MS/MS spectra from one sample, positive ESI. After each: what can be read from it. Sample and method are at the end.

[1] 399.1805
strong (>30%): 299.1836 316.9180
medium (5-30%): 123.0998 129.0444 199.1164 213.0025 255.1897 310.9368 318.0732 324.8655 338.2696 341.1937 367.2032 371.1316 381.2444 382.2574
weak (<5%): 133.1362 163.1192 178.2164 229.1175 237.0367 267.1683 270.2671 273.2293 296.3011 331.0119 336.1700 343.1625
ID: Tentative composition C21H28NaO6+. This scan alone may not settle the call. Much of the strong signal is not assigned to this ion. tR 171 s.

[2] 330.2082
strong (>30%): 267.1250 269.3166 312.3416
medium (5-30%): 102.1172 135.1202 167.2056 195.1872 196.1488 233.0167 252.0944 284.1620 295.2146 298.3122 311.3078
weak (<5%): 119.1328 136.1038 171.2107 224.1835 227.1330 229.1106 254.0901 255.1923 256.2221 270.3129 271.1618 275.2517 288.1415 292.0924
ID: Tentative composition C20H28NO3+. This scan alone may not settle the call. Much of the strong signal is not assigned to this ion. tR 189 s.

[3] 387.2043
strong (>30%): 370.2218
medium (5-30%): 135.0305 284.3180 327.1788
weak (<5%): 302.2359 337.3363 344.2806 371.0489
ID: Ion formula C20H27N4O4+; adduct and structure open. This scan alone may not settle the call. Much of the strong signal is not assigned to this ion. tR 178 s.

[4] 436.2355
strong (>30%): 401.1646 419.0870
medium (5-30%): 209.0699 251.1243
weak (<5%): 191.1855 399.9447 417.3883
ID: Ion formula C23H34NO7+; adduct and structure open. This scan alone may not settle the call. Much of the strong signal is not assigned to this ion. tR 181 s.

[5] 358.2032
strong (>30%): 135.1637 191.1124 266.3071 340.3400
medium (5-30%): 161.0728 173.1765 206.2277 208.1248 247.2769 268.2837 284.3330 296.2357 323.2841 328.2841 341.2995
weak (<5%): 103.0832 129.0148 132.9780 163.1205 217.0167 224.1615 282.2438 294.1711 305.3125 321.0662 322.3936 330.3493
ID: Tentative composition C21H28NO4+. Much of the strong signal is not assigned to this ion. tR 193 s.

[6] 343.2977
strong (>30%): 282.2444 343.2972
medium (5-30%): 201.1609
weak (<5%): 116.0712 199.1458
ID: Tentative composition C19H39N2O3+. tR 184 s.
Peaks:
- 116.0712 C5H10NO2+
- 199.1458 C10H19N2O2+ (loss of C9H20O)
- 201.1609 C10H21N2O2+ (loss of C9H18O)
- 282.2444 C17H32NO2+ (loss of C2H7NO)
- 343.2972 C19H39N2O3+ (precursor)

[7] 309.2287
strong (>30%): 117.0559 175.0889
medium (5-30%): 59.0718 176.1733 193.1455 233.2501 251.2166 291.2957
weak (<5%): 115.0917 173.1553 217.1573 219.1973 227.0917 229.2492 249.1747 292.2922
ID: Tentative composition C15H33O6+. Much of the strong signal is not assigned to this ion. tR 180 s.

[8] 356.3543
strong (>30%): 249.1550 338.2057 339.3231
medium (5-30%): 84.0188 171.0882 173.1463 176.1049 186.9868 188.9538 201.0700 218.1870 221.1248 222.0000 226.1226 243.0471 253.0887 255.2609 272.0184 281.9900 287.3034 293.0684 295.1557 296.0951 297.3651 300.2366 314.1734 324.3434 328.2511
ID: Tentative composition C22H46NO2+. Much of the strong signal is not assigned to this ion. tR 188 s.

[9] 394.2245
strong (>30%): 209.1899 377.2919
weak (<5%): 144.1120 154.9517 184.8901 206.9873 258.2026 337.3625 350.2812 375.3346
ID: Tentative composition C21H32NO6+. This scan alone may not settle the call. Much of the strong signal is not assigned to this ion. tR 174 s.

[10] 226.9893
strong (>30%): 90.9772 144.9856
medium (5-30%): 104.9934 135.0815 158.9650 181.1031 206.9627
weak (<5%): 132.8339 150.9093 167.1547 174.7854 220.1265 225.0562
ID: Likely inorganic or metal-containing ion. tR 168 s.

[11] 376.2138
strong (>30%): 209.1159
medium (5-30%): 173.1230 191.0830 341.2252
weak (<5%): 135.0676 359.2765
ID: Tentative composition C21H30NO5+. tR 177 s.

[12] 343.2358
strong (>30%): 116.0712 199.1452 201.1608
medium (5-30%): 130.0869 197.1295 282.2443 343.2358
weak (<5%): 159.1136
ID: Ranked ion formulas (unconfirmed): C16H31N4O4+ (84% of fragment height). The first would be C16H30N4O4 as [M+H]+. Assuming C16H31N4O4+: fragment formulas: 201.1608 C10H21N2O2+, 199.1452 C10H19N2O2+, 197.1295 C10H17N2O2+, 130.0869 C6H12NO2+, 116.0712 C5H10NO2+. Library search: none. tR 173 s.

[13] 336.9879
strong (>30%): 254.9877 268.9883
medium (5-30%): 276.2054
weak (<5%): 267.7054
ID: Likely inorganic or metal-containing ion. tR 165 s.

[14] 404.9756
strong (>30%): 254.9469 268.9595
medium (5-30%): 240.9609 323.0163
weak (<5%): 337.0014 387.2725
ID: Reads as salt cluster ion (C8H9O8F3Na5+). This scan alone may not settle the call. tR 166 s.

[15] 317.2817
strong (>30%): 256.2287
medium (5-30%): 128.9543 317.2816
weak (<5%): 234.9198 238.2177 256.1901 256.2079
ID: Tentative composition C17H37N2O3+. Another ion of the same compound would help confirm this. tR 173 s.
Peaks:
- 256.2287 C15H30NO2+ (loss of C2H7NO)
- 317.2816 C17H37N2O3+ (precursor)

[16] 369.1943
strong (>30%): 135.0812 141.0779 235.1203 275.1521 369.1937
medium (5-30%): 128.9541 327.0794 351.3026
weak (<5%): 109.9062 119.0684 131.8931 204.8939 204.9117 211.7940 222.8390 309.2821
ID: Tentative composition C20H25N4O3+. tR 176 s.
Peaks:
- 135.0812 C9H11O+
- 141.0779 C5H9N4O+
- 235.1203 C11H15N4O2+ (loss of C9H10O)
- 275.1521 C14H19N4O2+ (loss of C6H6O)
- 369.1937 C20H25N4O3+ (precursor)

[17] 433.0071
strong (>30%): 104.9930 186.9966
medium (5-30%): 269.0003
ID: Reads as salt cluster ion (C10H15O10Na6+). tR 165 s.

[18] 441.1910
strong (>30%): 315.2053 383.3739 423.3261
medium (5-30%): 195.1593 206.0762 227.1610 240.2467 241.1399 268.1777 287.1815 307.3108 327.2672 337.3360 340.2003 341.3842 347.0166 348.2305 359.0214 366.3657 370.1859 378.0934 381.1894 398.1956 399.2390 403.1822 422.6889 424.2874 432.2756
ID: Ion formula C23H30NaO7+; adduct and structure open. Another ion of the same compound would help confirm this. Much of the strong signal is not assigned to this ion. tR 182 s.

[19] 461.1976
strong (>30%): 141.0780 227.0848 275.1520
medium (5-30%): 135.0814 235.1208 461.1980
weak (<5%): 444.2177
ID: Fragments with one fitting formula: 141.0780 C5H9N4O+, 135.0814 C9H11O+. Ranked ion formulas (unconfirmed): C23H30ClN4O4+ (73% of fragment height). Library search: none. tR 191 s.

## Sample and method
Source: Homo sapiens
Instrument: LTQ Orbitrap Velos
Preparation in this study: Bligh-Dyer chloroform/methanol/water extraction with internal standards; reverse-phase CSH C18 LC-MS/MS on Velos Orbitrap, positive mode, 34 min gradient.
Strain: HEK293T
Treatment: viral protein E plasmid
Time: 48 h
Material: cells
Study: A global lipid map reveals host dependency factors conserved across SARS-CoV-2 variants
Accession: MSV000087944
